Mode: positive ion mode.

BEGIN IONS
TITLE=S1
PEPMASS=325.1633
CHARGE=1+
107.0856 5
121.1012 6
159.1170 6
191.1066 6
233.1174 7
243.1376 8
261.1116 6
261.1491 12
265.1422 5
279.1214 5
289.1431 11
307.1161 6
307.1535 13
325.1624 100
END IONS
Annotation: Low-mass fragments fit 159.1170 C12H15+, 121.1012 C9H13+, 107.0856 C8H11+. Observed at 350 s.

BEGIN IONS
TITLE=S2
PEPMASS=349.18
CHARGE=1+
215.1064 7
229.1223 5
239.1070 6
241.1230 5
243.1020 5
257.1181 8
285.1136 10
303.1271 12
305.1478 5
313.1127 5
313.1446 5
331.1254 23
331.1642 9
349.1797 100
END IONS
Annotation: No annotation. Observed at 197 s.

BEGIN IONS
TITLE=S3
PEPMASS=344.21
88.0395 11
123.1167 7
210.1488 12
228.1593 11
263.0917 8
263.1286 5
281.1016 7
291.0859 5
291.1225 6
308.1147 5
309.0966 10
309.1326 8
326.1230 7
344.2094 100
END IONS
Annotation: Low-mass fragments fit 123.1167 C9H15+, 88.0395 C3H6NO2+. Observed at 219 s.

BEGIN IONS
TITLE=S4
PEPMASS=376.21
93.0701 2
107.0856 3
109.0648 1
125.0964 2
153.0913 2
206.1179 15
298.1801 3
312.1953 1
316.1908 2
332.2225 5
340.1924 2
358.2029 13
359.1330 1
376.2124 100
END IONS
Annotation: Low-mass fragments fit 125.0964 C8H13O+, 109.0648 C7H9O+, 107.0856 C8H11+, 93.0701 C7H9+. Observed at 297 s.

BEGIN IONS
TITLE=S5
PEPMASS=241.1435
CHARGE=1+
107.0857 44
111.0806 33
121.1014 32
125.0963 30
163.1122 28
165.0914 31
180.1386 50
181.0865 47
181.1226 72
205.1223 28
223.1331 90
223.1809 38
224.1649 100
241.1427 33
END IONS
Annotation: Low-mass fragments fit 165.0914 C10H13O2+, 163.1122 C11H15O+, 125.0963 C8H13O+, 121.1014 C9H13+, 111.0806 C7H11O+, 107.0857 C8H11+. Observed at 301 s.

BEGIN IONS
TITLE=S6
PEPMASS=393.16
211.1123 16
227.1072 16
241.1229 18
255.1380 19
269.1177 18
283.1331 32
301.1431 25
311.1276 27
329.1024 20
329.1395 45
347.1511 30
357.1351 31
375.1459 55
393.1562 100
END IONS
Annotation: Likely calcium adduct ion: CaC16H32NO5Cl+. Observed at 265 s.

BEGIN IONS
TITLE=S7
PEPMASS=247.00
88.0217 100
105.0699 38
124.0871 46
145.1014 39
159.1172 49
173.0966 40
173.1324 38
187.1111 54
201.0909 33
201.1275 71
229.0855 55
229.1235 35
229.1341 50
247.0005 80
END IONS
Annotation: No annotation. Observed at 378 s.

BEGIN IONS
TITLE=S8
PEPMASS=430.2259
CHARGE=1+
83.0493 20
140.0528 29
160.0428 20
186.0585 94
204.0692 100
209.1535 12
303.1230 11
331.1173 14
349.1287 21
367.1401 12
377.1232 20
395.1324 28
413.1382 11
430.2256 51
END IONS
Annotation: Low-mass fragments fit 83.0493 C5H7O+. Observed at 237 s.

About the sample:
Source given for the study: environmental samples
MS platform: Q Exactive
Sample: material: seawater dissolved organic matter; method: C18 reverse phase, positive ESI, Q Exactive; extract: PPL solid-phase extraction, methanol elution
Data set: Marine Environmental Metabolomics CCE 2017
